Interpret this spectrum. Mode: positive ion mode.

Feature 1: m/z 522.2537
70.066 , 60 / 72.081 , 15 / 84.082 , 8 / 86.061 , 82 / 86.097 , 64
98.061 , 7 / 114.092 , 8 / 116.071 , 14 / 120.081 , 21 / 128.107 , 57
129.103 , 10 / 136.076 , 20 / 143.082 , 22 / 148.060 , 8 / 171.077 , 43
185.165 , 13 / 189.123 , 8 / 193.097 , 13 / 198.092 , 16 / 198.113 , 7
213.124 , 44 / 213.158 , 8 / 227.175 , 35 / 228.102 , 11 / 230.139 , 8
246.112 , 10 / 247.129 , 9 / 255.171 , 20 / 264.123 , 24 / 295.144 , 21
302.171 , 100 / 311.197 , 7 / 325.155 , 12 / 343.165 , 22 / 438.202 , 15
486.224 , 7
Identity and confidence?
C24H36N5O8+; most likely C24H35N5O8 as [M+H]+. No structure assigned. This scan alone may not settle the call. Estimated probability 0.71. RT 4.1 min.
Peak assignments: 70.066: C4H8N+; 72.081: C4H10N+; 84.082: C5H10N+; 86.061: C4H8NO+; 86.097: C5H12N+; 98.061: C5H8NO+; 114.092: C6H12NO+; 116.071: C5H10NO2+; 120.081: C8H10N+; 128.107: C7H14NO+; 129.103: C6H13N2O+; 136.076: C8H10NO+; 143.082: C6H11N2O2+; 148.060: C5H10NO4+; 171.077: C7H11N2O3+; 185.165: C10H21N2O+; 189.123: C8H17N2O3+; 193.097: C10H13N2O2+; 198.092: C13H12NO+; 198.113: C10H16NO3+; 213.124: C10H17N2O3+; 227.175: C12H23N2O2+; 228.102: C14H14NO2+; 230.139: C11H20NO4+; 246.112: C14H16NO3+; 247.129: C10H19N2O5+; 255.171: C13H23N2O3+; 264.123: C14H18NO4+; 295.144: C18H19N2O2+; 302.171: C13H24N3O5+; 311.197: C16H27N2O4+; 325.155: C19H21N2O3+; 343.165: C19H23N2O4+

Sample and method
Organism: Bacteroides vulgatus
Mass spectrometer: Q Exactive
Preparation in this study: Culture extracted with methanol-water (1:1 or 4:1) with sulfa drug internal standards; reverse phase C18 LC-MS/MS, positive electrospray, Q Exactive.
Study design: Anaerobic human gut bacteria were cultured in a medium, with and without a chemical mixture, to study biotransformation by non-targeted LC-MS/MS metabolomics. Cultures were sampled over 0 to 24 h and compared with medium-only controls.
This injection: treatment: no chemical mixture (control); method: C18 reverse phase, positive ESI, Q Exactive; extract: methanol-water 4:1; strain: ATCC 8482; time: 24 h
Data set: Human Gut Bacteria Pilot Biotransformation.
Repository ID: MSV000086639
